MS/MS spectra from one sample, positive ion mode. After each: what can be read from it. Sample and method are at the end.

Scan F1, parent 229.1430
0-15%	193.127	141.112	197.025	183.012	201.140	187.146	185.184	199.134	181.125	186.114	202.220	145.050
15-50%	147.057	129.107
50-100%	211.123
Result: Ion formula C12H21O4+; adduct and structure open. A better scan would help confirm this. Some main peaks are unassigned, so the spectrum may be mixed. Retention 9.9 min.

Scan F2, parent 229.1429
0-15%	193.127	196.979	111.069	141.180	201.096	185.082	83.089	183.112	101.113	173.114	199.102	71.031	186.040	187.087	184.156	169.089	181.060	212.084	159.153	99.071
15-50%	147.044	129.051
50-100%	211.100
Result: Best ion formula, uncertain: C12H21O4+. A better scan would help confirm this. Some main peaks are unassigned, so the spectrum may be mixed. Retention 9.9 min.

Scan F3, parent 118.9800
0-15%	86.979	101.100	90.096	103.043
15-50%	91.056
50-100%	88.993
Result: Reads as inorganic or metal-containing ion. A better scan would help confirm this. Confidence 0.78. Retention 10.0 min.

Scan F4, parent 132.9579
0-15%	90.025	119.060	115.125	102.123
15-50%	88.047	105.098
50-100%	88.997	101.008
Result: Reads as inorganic or metal-containing ion. A better scan would help confirm this. Confidence 0.67. Retention 9.9 min.

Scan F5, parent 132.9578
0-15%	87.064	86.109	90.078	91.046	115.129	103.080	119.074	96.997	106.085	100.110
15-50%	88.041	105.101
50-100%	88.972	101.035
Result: Reads as inorganic or metal-containing ion. A better scan would help confirm this. Confidence 0.67. Retention 9.9 min.

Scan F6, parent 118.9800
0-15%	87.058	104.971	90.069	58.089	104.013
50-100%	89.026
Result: Reads as inorganic or metal-containing ion. A better scan would help confirm this. Confidence 0.78. Retention 9.9 min.

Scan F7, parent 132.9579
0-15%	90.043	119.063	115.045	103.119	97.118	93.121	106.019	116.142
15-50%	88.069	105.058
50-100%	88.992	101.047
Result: Reads as inorganic or metal-containing ion. A better scan would help confirm this. Confidence 0.64. Retention 9.9 min.

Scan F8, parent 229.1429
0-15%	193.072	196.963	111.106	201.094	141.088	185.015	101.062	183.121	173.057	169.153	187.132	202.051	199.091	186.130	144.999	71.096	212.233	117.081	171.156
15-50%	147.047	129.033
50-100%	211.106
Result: Best ion formula, uncertain: C12H21O4+. A better scan would help confirm this. Some main peaks are unassigned, so the spectrum may be mixed. Retention 9.9 min.

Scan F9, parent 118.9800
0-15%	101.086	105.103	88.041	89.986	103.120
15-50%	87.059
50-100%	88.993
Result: Reads as inorganic or metal-containing ion. A better scan would help confirm this. Confidence 0.78. Retention 9.9 min.

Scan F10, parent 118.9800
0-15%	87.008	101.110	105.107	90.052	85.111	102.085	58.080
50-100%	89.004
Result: Reads as inorganic or metal-containing ion. A better scan would help confirm this. Confidence 0.78. Retention 9.9 min.

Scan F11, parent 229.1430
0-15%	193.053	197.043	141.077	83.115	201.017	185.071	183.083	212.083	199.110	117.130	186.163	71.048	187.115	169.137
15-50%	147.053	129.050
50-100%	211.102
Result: Ion formula C12H21O4+; adduct and structure open. A better scan would help confirm this. Some main peaks are unassigned, so the spectrum may be mixed. Retention 9.9 min.

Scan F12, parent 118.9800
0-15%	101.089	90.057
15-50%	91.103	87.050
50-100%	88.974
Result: Reads as inorganic or metal-containing ion. A better scan would help confirm this. Confidence 0.78. Retention 9.9 min.

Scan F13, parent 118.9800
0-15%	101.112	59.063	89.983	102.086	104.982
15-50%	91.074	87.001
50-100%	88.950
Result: Reads as inorganic or metal-containing ion. A better scan would help confirm this. Confidence 0.78. Retention 9.9 min.

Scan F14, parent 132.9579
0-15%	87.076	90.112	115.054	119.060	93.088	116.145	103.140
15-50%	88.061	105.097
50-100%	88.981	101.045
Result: Reads as inorganic or metal-containing ion. A better scan would help confirm this. Confidence 0.71. Retention 9.9 min.

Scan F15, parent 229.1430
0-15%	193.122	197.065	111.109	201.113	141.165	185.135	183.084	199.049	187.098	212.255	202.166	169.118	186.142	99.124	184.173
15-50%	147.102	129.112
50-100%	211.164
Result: Ion formula C12H21O4+; adduct and structure open. A better scan would help confirm this. Some main peaks are unassigned, so the spectrum may be mixed. Retention 9.9 min.

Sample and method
Source: Homo sapiens
Acquired on: LTQ Orbitrap Velos (Thermo Scientific)
Material: maternal plasma
Dataset: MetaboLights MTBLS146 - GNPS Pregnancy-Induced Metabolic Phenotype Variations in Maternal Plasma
